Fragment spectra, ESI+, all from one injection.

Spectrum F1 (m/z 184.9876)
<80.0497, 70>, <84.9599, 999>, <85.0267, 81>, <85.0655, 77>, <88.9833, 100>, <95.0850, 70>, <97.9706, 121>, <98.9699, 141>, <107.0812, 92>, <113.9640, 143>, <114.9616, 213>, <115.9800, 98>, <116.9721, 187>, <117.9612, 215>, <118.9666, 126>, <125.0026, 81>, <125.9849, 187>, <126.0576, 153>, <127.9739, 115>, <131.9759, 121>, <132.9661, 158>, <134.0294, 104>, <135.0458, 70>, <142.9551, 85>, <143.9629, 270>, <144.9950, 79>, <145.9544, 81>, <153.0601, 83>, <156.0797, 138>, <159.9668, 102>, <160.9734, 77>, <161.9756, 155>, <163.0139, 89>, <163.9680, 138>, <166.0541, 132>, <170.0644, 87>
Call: No formula scored well. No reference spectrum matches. RT = 0.7 min

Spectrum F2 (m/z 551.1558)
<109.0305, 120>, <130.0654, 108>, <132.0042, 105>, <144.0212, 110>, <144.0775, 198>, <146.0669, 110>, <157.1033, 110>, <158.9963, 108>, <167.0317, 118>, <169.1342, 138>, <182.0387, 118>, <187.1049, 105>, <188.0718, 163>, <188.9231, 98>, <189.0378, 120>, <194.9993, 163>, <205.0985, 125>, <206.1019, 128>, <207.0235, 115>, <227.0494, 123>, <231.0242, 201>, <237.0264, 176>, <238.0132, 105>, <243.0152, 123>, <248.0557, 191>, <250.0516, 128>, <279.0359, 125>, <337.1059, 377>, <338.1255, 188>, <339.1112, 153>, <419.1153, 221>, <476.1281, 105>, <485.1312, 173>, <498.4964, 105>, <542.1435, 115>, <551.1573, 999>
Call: Precursor loses C5H8O4 to 419.1153, C12H20O10 to 227.0494. By mass alone: 130.0654 C9H8N+. Often a marker: 130.0654 (indole methylene); isomers are possible. No formula scored well. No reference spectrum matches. RT = 2.5 min

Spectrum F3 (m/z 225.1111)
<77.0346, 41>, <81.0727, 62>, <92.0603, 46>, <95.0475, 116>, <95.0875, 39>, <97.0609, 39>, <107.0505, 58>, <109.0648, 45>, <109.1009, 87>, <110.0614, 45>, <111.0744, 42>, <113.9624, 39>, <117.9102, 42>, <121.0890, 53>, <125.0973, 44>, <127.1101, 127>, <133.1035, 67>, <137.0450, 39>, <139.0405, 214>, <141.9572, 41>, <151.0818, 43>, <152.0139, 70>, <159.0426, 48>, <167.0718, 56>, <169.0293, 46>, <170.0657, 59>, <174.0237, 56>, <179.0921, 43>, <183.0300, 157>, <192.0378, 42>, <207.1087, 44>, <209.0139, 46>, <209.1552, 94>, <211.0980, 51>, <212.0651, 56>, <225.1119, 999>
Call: Ion formula probably C10H18NaO4+. This ion alone may not settle the call. RT = 2.7 min

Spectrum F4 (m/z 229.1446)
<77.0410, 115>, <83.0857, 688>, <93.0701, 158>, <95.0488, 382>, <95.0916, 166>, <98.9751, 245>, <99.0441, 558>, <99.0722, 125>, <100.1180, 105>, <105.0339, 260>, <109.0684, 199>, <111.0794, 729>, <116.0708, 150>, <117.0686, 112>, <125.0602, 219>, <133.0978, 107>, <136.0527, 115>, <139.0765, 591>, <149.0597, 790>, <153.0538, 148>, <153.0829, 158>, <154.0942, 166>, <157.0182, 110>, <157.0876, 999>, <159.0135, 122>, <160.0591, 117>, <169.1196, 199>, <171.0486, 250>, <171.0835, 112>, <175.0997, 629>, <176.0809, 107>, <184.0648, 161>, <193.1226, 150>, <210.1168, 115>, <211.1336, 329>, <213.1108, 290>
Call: Composition C12H21O4+; not identified further. RT = 2.8 min

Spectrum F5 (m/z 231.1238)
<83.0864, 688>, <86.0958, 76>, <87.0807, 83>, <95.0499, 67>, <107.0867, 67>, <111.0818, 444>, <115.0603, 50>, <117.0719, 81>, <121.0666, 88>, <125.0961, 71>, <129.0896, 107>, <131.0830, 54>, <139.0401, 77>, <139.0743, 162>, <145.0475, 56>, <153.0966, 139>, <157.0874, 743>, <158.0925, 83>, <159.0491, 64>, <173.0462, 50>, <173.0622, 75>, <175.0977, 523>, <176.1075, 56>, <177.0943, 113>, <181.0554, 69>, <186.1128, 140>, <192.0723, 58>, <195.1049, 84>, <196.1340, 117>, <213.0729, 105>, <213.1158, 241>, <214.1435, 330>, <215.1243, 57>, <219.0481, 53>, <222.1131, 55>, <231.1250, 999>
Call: By mass alone: 111.0818 C7H11O+, 107.0867 C8H11+, 86.0958 C5H12N+, 83.0864 C6H11+. No formula scored well. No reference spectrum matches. RT = 2.8 min

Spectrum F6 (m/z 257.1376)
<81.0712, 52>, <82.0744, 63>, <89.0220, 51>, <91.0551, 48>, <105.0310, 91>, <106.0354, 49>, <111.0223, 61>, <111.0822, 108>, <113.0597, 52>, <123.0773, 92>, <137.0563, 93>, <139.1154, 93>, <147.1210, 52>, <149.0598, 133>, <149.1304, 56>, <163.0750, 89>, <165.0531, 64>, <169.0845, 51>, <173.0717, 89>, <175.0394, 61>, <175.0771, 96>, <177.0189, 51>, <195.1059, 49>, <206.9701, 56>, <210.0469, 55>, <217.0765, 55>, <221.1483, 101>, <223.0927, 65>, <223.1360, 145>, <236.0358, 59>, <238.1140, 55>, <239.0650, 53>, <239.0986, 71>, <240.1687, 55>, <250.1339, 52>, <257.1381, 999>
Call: Ion formula probably C13H21O5+. A better scan would help confirm this. RT = 2.8 min

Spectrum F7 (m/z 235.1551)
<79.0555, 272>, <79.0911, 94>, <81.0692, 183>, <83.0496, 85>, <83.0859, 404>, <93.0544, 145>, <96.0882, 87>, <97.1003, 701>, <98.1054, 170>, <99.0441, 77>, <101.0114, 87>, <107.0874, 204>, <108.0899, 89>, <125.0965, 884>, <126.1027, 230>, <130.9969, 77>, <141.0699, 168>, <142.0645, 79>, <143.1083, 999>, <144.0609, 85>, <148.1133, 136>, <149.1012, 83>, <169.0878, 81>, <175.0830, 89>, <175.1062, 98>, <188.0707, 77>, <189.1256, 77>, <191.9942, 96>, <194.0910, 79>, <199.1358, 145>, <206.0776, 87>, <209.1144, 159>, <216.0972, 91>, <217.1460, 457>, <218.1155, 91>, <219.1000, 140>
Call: Ion formula probably C11H23O5+. (p = 0.80). RT = 2.8 min.
Annotated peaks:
  m/z 79.0555 C6H7+ (C5H16O5 lost)
  m/z 81.0692 C6H9+ (C5H14O5 lost)
  m/z 83.0496 C5H7O+ (C6H16O4 lost)
  m/z 83.0859 C6H11+ (C5H12O5 lost)
  m/z 93.0544 C3H9O3+ (C8H14O2 lost)
  m/z 97.1003 C7H13+ (C4H10O5 lost)
  m/z 99.0441 C5H7O2+ (C6H16O3 lost)
  m/z 125.0965 C8H13O+ (C3H10O4 lost)
  m/z 143.1083 C8H15O2+ (C3H8O3 lost)
  m/z 169.0878 C9H13O3+ (C2H10O2 lost)
  m/z 217.1460 C11H21O4+ (H2O lost)

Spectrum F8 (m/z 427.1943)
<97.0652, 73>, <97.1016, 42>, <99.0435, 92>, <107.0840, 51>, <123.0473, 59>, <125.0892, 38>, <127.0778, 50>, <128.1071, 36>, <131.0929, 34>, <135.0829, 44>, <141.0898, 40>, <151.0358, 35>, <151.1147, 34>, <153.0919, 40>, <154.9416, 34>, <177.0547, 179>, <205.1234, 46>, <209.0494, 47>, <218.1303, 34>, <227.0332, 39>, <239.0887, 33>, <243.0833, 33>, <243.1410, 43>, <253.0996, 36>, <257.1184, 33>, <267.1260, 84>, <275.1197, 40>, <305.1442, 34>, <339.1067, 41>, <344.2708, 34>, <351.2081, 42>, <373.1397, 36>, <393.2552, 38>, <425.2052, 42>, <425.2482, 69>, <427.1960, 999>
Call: Ion formula probably C19H32NaO9+. This ion alone may not settle the call. RT = 3.3 min

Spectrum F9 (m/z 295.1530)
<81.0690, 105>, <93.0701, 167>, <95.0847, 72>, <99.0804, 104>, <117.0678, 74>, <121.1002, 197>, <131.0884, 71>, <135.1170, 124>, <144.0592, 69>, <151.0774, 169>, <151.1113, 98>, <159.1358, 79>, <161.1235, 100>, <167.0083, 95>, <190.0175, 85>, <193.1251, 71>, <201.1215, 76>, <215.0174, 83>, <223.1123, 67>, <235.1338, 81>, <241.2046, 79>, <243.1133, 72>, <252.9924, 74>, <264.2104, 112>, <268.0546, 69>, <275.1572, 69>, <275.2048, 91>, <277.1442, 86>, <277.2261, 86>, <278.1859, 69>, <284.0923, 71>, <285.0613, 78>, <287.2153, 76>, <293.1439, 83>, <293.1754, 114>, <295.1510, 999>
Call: Ion formula probably C11H23N2O7+. This spectrum alone may not be enough to confirm it. RT = 3.8 min

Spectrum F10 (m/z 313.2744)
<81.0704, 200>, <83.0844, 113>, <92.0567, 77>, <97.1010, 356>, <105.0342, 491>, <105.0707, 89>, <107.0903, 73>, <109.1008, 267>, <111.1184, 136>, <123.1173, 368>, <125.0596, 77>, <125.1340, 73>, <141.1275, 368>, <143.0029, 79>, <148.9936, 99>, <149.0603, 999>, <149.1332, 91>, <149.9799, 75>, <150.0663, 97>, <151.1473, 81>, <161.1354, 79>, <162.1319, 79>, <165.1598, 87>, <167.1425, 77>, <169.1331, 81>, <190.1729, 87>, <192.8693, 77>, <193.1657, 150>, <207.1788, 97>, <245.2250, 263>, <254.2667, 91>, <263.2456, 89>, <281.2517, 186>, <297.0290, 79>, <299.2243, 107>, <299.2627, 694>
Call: Ion formula probably C19H37O3+. RT = 7.1 min

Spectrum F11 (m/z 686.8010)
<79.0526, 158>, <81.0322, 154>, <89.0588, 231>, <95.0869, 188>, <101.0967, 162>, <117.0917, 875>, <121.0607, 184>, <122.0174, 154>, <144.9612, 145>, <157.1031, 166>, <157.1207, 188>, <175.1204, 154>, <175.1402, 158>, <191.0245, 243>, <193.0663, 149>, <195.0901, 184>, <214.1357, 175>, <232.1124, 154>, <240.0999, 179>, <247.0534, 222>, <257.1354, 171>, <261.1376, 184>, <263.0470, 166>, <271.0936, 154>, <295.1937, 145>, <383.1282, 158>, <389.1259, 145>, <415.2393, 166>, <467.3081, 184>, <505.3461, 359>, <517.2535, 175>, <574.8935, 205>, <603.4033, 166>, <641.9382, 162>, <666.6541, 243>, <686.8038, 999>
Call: By mass alone: 157.1031 C12H13+, 95.0869 C7H11+, 89.0588 C4H9O2+. Often a marker: 89.0588 (polyethylene glycol unit); isomers are possible. No formula scored well. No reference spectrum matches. RT = 8.6 min

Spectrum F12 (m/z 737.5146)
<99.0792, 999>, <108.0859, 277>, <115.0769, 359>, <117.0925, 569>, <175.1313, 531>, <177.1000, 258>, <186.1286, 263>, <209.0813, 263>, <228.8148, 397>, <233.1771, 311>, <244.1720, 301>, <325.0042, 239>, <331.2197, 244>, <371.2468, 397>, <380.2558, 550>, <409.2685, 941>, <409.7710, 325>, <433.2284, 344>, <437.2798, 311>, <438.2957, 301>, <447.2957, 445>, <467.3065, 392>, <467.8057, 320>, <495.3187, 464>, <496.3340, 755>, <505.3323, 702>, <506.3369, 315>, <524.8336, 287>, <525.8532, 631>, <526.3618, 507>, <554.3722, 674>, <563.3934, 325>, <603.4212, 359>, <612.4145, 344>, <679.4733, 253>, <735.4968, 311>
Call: By mass alone: 117.0925 C6H13O2+, 115.0769 C6H11O2+. No formula scored well. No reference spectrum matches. RT = 10.0 min

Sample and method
Organism or sample type: Homo sapiens
MS platform: maXis
Preparation in this study: Stool extracted with 90% ethanol, diluted 2x, injected in 50% methanol; C18 reversed-phase UHPLC, Bruker maXis Impact QTOF, positive mode LC-MS/MS.
Cesarean delivery: No
Clinical group: rotavirus vaccine responder
Extract: 90% ethanol
Treatment: antibiotic use: Never
Material: stool
Dataset: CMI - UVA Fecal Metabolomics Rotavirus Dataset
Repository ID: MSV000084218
